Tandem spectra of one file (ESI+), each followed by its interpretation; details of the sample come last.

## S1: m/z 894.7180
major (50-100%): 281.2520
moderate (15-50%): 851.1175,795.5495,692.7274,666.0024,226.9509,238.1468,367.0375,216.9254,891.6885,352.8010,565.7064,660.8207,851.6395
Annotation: No formula scored well. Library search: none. tR 589 s.

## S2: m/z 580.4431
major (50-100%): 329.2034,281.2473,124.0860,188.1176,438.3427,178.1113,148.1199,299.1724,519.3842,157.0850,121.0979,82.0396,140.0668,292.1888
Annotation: No formula scored well. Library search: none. tR 446 s.

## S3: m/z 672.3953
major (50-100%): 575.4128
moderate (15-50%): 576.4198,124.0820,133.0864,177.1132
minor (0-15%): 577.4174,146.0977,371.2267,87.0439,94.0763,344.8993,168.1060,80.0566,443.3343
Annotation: Small ions: 87.0439 C4H7O2+. No formula scored well. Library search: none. tR 389 s.

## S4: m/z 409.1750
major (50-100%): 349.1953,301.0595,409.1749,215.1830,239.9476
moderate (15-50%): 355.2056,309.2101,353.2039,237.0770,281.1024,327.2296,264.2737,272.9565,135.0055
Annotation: Best ion formula, uncertain: C21H26N2NaO5+. Another ion of the same compound would help confirm this. Much of the strong signal is not assigned to this ion. tR 318 s.

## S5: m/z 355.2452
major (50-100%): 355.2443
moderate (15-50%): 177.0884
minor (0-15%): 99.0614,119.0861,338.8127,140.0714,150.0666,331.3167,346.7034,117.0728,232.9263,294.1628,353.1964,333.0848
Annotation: Small ions: 140.0714 C7H10NO2+, 119.0861 C9H11+. No formula scored well. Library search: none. tR 393 s.

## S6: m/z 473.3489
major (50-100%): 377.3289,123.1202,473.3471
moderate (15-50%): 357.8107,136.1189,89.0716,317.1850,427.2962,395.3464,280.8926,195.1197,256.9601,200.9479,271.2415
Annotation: Best ion formula, uncertain: C24H50NaO7+. Another ion of the same compound would help confirm this. Much of the strong signal is not assigned to this ion. tR 402 s.

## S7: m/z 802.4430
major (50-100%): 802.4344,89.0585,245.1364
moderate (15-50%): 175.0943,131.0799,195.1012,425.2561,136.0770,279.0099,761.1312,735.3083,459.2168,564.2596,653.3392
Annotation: Small ions: 131.0799 C5H11N2O2+, 89.0585 C4H9O2+. No formula scored well. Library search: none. tR 274 s.

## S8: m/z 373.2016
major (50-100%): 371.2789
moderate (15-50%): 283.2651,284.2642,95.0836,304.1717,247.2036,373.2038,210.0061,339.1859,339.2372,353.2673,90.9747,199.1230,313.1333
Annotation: Best ion formula, uncertain: C20H30NaO5+. Another ion of the same compound would help confirm this. Much of the strong signal is not assigned to this ion. tR 391 s.

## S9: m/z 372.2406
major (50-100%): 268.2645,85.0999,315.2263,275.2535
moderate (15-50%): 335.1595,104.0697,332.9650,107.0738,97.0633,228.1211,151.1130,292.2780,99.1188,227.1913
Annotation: Small ions: 151.1130 C10H15O+, 104.0697 C4H10NO2+, 85.0999 C6H13+. No formula scored well. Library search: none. tR 343 s.

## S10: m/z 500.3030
major (50-100%): 464.2809 [C26H42NO4S+ (loss of 2 H2O)]
moderate (15-50%): 275.1118 [C16H19O2S+],231.1790 [C13H27OS+],465.2822,161.1320 [C12H17+],215.1771,163.0581 [C10H11S+],126.0247,277.0905,173.1478,124.1236,216.1849,322.2429 [C16H36NO3S+],249.1177
Annotation: Tentatively Taurodeoxycholic acid, CC(CCC(=O)NCCS(=O)(=O)O)C1CCC2C3CCC4CC(O)CCC4(C)C3CC(O)C12C or a related isomer (C26H45NO6S, [M+H]+). Likely class: Steroids and steroid derivatives. tR 268 s.

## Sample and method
Species: Homo sapiens
Mass spectrometer: maXis
Study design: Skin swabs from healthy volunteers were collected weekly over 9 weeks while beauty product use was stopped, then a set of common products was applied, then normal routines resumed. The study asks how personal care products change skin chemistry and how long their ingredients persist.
Treatment: personal products before study
Method: C18 positive ESI, maXis Q-TOF
Material: skin swab, Armpit
Time: week 0.5
Clinical group: healthy
Data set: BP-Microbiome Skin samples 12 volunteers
